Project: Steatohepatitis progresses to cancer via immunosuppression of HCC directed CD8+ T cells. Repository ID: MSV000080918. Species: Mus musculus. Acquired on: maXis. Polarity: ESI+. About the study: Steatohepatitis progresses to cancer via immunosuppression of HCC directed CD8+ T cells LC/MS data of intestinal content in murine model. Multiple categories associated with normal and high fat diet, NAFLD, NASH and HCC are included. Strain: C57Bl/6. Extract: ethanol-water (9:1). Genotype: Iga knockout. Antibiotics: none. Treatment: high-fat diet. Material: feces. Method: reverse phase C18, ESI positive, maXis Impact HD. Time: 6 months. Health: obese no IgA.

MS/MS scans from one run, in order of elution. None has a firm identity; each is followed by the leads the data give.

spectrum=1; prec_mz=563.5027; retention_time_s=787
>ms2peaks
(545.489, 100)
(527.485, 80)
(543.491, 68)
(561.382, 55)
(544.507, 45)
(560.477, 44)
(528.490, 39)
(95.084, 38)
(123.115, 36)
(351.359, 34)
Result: Losses from the precursor: H2O to 545.489. Ion formula probably C36H67O4+. This scan alone may not settle the call.

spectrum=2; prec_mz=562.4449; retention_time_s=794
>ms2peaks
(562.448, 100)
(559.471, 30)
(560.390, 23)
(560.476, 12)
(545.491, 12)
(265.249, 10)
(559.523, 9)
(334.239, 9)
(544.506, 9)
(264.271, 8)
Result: Formula: undetermined. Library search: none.

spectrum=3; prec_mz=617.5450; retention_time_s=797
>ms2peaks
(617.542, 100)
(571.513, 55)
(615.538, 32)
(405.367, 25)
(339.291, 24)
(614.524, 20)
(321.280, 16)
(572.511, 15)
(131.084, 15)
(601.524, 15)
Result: Formula: undetermined. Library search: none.

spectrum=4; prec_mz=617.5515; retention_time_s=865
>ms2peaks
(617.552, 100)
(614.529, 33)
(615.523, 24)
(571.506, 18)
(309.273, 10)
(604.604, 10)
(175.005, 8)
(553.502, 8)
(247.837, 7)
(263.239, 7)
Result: Losses from the precursor: C2H6O to 571.506. Fragments: 571.506 C38H67O3+, 263.239 C18H31O+. Ion formula probably C40H73O4+.

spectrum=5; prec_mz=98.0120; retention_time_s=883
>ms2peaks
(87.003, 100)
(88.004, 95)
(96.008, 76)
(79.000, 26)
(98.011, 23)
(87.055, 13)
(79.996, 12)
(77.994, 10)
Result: Formula: undetermined. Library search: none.

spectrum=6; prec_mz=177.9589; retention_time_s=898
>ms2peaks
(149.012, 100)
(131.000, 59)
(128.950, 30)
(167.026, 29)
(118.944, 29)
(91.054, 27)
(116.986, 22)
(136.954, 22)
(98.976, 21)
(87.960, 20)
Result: Formula: undetermined. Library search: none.
